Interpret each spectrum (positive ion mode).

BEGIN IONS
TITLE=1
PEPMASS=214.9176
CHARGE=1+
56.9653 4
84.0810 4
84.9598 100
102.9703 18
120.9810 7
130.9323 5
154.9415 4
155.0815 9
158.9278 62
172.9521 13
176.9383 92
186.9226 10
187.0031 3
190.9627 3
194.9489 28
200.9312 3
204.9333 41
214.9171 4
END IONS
Reads as inorganic or metal-containing ion. Retention time: 18 s.

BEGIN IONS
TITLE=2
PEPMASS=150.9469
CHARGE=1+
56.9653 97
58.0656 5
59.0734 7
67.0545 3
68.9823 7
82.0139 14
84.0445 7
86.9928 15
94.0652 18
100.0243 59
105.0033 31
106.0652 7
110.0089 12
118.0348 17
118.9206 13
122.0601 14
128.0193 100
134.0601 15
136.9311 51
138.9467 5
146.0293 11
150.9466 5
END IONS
Losses from the precursor: CH4O to 118.9206. Retention time: 18 s.

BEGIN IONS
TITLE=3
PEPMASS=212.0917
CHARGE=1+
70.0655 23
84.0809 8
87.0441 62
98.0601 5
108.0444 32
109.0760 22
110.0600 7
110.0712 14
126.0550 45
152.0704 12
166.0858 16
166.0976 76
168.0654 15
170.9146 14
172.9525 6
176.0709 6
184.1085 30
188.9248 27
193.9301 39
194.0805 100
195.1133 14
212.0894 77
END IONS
Ion C10H14NO4+, likely [M+H]+ of C10H13NO4; structure open. Retention time: 21 s.
Peak assignments: 212.0894 C10H14NO4+ precursor | 194.0805 C10H12NO3+ | 176.0709 C10H10NO2+ | 168.0654 C8H10NO3+ | 166.0858 C9H12NO2+ | 152.0704 C8H10NO2+ | 126.0550 C6H8NO2+ | 110.0600 C6H8NO+ | 108.0444 C6H6NO+ | 98.0601 C5H8NO+ | 87.0441 C4H7O2+ | 84.0809 C5H10N+ | 70.0655 C4H8N+
Candidates for C10H13NO4 [M+H]+, with the chance of each: 4-[2-formyl-5-(hydroxymethyl)pyrrol-1-yl]butanoic acid, O=Cc1ccc(CO)n1CCCC(=O)O (14%) | other (86%)

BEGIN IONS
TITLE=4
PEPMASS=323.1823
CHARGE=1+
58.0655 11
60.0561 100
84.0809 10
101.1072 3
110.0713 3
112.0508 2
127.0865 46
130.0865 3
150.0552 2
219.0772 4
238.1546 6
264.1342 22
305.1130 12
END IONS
Tentative composition C14H23N6O3+. Retention time: 23 s.
Peak assignments: 264.1342 C13H18N3O3+ | 238.1546 C12H20N3O2+ | 127.0865 C6H11N2O+ | 84.0809 C5H10N+ | 58.0655 C3H8N+

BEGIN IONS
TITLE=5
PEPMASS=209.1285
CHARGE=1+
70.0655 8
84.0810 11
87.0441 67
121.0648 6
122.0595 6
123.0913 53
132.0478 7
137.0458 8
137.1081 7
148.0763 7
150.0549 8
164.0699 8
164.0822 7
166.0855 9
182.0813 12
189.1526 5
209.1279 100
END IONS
Tentative composition C11H17N2O2+. Retention time: 26 s.
Peak assignments: 209.1279 C11H17N2O2+ precursor | 166.0855 C9H12NO2+ | 164.0699 C9H10NO2+ | 150.0549 C8H8NO2+ | 148.0763 C9H10NO+ | 137.1081 C8H13N2+ | 123.0913 C7H11N2+ | 122.0595 C7H8NO+ | 121.0648 C8H9O+ | 87.0441 C4H7O2+ | 84.0810 C5H10N+ | 70.0655 C4H8N+

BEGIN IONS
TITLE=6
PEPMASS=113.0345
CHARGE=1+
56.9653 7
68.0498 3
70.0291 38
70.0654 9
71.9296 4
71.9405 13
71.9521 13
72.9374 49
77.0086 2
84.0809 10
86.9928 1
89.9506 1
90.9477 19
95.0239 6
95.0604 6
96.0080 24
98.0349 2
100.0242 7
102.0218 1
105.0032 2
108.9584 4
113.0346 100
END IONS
Likely Uracil, O=c1cc[nH]c(=O)[nH]1 (C4H4N2O2, [M+H]+). Retention time: 20 s.

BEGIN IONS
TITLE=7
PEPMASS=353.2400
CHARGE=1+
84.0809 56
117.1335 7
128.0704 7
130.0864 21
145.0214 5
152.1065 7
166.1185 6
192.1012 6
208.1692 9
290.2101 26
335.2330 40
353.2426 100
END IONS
Tentative composition C19H33N2O4+. Retention time: 23 s.
Peak assignments: 353.2426 C19H33N2O4+ precursor | 335.2330 C19H31N2O3+ | 208.1692 C13H22NO+ | 192.1012 C11H14NO2+ | 152.1065 C9H14NO+ | 130.0864 C6H12NO2+ | 128.0704 C6H10NO2+ | 84.0809 C5H10N+

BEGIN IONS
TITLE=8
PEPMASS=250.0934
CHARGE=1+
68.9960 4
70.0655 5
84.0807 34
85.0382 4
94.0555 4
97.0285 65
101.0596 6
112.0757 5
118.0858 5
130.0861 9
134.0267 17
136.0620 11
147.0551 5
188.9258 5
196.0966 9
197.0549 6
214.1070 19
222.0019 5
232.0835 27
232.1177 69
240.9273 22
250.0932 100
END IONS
Ion formula C10H12N5O3+; adduct and structure open. May be an in-source fragment. Retention time: 20 s.

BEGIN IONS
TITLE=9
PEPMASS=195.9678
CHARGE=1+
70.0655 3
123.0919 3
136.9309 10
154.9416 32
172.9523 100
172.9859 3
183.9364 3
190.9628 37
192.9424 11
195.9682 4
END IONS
Reads as inorganic or metal-containing ion. Retention time: 15 s.

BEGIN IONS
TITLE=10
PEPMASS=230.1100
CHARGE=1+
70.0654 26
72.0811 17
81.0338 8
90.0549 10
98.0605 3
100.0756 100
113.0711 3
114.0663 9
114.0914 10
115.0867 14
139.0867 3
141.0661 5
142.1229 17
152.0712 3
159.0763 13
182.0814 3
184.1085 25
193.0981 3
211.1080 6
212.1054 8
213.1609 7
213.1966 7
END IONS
By mass alone: 115.0867 C5H11N2O+, 100.0756 C5H10NO+, 90.0549 C3H8NO2+, 72.0811 C4H10N+, 70.0654 C4H8N+. Retention time: 22 s.

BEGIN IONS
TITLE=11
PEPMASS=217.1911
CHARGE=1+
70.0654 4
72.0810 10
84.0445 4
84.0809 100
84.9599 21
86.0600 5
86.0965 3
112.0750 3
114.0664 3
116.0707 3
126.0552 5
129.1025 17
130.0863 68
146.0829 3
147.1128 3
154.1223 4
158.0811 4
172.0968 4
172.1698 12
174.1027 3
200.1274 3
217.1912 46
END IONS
[M+H]+ of C11H24N2O2; best candidate, uncertain: CCCC(C)NC(CCCCN)C(=O)O. Likely class: Carboxylic acids and derivatives. Retention time: 24 s.
Peak assignments: 217.1912 C11H25N2O2+ precursor | 172.1698 C10H22NO+ | 130.0863 C6H12NO2+ | 129.1025 C6H13N2O+ | 86.0600 C4H8NO+ | 84.0809 C5H10N+ | 72.0810 C4H10N+
Candidates for C11H24N2O2 [M+H]+, with the chance of each: CCCC(C)NC(CCCCN)C(=O)O (54%) | 2-amino-6-(pentan-2-ylamino)hexanoic acid, CCCC(C)NCCCCC(N)C(=O)O (5%) | other (41%)

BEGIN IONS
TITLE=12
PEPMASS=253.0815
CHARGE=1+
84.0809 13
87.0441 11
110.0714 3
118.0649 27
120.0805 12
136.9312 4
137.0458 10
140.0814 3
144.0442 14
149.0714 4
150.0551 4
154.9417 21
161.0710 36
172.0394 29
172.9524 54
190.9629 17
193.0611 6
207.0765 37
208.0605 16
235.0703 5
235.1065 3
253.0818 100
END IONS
Ion formula C11H13N2O5+; adduct and structure open. Retention time: 24 s.
Peak assignments: 253.0818 C11H13N2O5+ precursor | 235.0703 C11H11N2O4+ | 208.0605 C10H10NO4+ | 207.0765 C10H11N2O3+ | 193.0611 C9H9N2O3+ | 172.0394 C10H6NO2+ | 161.0710 C9H9N2O+ | 150.0551 C8H8NO2+ | 149.0714 C8H9N2O+ | 144.0442 C9H6NO+ | 120.0805 C8H10N+ | 118.0649 C8H8N+ | 87.0441 C4H7O2+ | 84.0809 C5H10N+

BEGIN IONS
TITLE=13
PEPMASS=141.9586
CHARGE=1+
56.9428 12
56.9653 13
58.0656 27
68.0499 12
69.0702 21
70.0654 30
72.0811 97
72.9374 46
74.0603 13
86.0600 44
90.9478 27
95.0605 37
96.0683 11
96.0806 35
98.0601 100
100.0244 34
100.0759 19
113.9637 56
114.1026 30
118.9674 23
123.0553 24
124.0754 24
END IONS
Reads as iron adduct ion (FeC3H4NO2+). This scan alone may not settle the call. Retention time: 25 s.

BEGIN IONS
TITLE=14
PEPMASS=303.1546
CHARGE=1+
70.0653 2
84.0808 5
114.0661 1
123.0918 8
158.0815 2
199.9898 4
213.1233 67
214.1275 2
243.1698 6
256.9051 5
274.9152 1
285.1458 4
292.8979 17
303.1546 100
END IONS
Tentative composition C13H23N2O6+. This scan alone may not settle the call. Retention time: 17 s.
Peak assignments: 303.1546 C13H23N2O6+ precursor | 213.1233 C10H17N2O3+ | 123.0918 C7H11N2+ | 84.0808 C5H10N+

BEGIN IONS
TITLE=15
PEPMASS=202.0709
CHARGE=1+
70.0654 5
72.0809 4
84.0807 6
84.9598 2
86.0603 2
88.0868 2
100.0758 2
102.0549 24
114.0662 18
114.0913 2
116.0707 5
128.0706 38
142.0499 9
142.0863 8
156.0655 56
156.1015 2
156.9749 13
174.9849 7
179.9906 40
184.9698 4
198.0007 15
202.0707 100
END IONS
Ion C8H12NO5+, likely [M+H]+ of C8H11NO5; structure open. Retention time: 19 s.
Peak assignments: 202.0707 C8H12NO5+ precursor | 156.0655 C7H10NO3+ | 142.0499 C6H8NO3+ | 128.0706 C6H10NO2+ | 102.0549 C4H8NO2+ | 84.0807 C5H10N+ | 72.0809 C4H10N+ | 70.0654 C4H8N+

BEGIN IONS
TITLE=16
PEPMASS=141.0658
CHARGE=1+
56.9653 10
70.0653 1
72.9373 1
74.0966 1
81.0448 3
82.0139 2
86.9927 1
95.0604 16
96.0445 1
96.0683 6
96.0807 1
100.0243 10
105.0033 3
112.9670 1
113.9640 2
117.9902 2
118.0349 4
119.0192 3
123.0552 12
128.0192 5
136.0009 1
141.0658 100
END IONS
Ion C6H9N2O2+, likely [M+H]+ of C6H8N2O2; structure open. Retention time: 18 s.

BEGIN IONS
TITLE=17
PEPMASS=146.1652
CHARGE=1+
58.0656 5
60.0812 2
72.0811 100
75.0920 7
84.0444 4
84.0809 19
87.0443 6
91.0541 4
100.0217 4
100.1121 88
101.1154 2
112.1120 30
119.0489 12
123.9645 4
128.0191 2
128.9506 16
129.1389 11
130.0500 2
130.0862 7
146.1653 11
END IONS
[M+H]+ of C7H19N3; best candidate, uncertain: spermidine, NCCCCNCCCN. Likely class: Organonitrogen compounds. Retention time: 26 s.
Peak assignments: 146.1653 C7H20N3+ precursor | 129.1389 C7H17N2+ | 100.1121 C6H14N+ | 75.0920 C3H11N2+ | 72.0811 C4H10N+ | 58.0656 C3H8N+
Candidates for C7H19N3 [M+H]+, with the chance of each: spermidine, NCCCCNCCCN (65%) | other (35%)

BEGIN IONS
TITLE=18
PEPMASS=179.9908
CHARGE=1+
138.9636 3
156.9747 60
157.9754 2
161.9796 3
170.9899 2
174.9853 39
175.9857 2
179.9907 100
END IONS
Reads as inorganic or metal-containing ion. Retention time: 15 s.

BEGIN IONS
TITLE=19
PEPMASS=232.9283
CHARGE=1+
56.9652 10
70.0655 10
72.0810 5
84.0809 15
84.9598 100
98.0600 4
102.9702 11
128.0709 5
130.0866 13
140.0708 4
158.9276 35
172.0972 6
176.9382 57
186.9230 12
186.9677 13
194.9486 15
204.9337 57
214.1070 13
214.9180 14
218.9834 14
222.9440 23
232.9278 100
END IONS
Reads as inorganic or metal-containing ion. Retention time: 18 s.

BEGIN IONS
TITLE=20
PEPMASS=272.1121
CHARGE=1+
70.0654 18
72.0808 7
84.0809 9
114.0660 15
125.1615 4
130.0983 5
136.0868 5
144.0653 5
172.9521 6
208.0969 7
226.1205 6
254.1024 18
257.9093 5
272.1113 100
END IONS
Tentative composition C12H18NO6+. Another ion of the same compound would help confirm this. Retention time: 23 s.
Peak assignments: 272.1113 C12H18NO6+ precursor | 254.1024 C12H16NO5+ | 208.0969 C11H14NO3+ | 144.0653 C6H10NO3+ | 84.0809 C5H10N+ | 72.0808 C4H10N+ | 70.0654 C4H8N+

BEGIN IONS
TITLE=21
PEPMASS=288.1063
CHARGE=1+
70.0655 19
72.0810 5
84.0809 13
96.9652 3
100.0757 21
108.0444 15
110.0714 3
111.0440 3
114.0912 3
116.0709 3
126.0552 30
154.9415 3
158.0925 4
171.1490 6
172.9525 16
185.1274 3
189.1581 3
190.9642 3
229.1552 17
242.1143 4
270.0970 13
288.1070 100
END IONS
Tentative formulas, best first: C12H18NO7+ 0.68. If right, neutral C12H17NO7, [M+H]+. Under C12H18NO7+: fragments: 270.0970 C12H16NO6+, 126.0552 C6H8NO2+, 116.0709 C5H10NO2+, 114.0912 C6H12NO+, 111.0440 C6H7O2+, 108.0444 C6H6NO+, 100.0757 C5H10NO+, 84.0809 C5H10N+, 72.0810 C4H10N+, 70.0655 C4H8N+. Losses from the precursor: H2O to 270.0970, C6H12O6 to 108.0444. Retention time: 19 s.

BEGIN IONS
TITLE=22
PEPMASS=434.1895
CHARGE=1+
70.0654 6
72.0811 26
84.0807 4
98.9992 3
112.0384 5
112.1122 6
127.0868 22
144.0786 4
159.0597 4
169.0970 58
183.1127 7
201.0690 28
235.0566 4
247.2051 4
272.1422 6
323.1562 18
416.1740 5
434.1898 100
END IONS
Tentative composition C17H32N5O4S2+. Retention time: 17 s.
Peak assignments: 434.1898 C17H32N5O4S2+ precursor | 323.1562 C12H27N4O2S2+ | 272.1422 C12H22N3O2S+ | 183.1127 C9H15N2O2+ | 169.0970 C8H13N2O2+ | 127.0868 C6H11N2O+ | 112.1122 C7H14N+ | 112.0384 C5H6NO2+ | 84.0807 C5H10N+ | 72.0811 C4H10N+ | 70.0654 C4H8N+

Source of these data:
Source: Mus musculus
Acquired on: Q Exactive
Study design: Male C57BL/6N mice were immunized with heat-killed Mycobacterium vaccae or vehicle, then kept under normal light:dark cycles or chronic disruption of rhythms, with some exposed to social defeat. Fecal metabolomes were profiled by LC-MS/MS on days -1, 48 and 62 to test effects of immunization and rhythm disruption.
This injection: material: feces; method: C18 reverse phase, positive mode, Q Exactive; strain: C57BL/6N; setting: normal light:dark cycle; treatment: heat-killed Mycobacterium vaccae immunization (vs vehicle); time: day 62; social defeat: SD; latitude and longitude as deposited: 40.10 N, 107.25 W
Study: ONR Primary - Stool
Keywords: GNPS, stool, sleep, metabolomics
